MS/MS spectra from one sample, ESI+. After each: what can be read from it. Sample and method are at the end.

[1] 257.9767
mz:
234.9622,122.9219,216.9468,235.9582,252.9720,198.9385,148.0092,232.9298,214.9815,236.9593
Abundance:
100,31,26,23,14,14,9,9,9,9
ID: Likely inorganic or metal-containing ion. This scan alone may not settle the call. Estimated probability 0.74. Retention time: 0.2 min.

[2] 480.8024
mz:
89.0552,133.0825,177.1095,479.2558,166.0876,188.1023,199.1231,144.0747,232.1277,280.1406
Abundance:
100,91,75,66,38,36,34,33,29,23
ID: Fragments with one fitting formula: 144.0747 C5H10N3O2+. No confident formula. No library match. Retention time: 2.9 min.

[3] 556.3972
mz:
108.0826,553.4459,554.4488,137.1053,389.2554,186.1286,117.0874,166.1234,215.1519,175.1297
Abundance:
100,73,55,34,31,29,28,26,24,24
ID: Fragments with one fitting formula: 166.1234 C10H16NO+. No confident formula. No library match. Retention time: 6.6 min.

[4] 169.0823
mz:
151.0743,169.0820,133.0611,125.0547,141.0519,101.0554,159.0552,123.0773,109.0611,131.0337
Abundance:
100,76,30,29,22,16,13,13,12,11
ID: Mass differences fit 2 H2O to 133.0611, CH2O2 to 123.0773, C2H4O2 to 109.0611. No confident formula. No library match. Retention time: 1.8 min.

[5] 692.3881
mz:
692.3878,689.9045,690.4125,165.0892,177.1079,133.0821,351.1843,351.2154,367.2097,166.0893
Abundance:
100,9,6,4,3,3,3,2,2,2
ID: No confident formula. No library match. Retention time: 3.1 min.

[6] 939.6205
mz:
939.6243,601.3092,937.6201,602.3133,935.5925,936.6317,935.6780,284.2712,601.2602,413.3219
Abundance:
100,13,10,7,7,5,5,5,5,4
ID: No confident formula. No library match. Retention time: 5.3 min.

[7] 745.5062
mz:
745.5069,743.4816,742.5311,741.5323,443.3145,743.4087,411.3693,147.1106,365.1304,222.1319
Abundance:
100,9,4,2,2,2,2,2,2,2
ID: Fragments with one fitting formula: 147.1106 C6H15N2O2+. No confident formula. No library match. Retention time: 5.5 min.

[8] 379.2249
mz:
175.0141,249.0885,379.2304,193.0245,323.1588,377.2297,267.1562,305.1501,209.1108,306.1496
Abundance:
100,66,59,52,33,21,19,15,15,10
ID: Mass differences fit C4H8 to 323.1588. No confident formula. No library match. Retention time: 4.3 min.

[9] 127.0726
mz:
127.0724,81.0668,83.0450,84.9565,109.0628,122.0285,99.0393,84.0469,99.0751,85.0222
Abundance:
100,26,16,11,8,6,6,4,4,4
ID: Ion formula probably C5H12NaO2+. This scan alone may not settle the call. Estimated probability 0.64. Retention time: 0.8 min.
Peak formulas, by exact mass: 127.0724 = precursor | 109.0628 = C5H10NaO+ (H2O lost) | 83.0450 = C3H8NaO+ (C2H4O lost)

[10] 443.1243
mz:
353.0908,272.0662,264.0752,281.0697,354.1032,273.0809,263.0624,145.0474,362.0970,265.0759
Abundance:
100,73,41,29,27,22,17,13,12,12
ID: Mass differences fit C6H10O5 to 281.0697, C6H12O6 to 263.0624. No confident formula. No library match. Retention time: 0.3 min.

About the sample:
Sample origin: Homo sapiens
Acquired on: maXis
Study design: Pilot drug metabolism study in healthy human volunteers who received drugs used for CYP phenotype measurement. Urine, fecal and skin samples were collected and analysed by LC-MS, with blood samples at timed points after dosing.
Sample metadata: material: skin; clinical group: healthy
Project: DrugMetabolism
Accession: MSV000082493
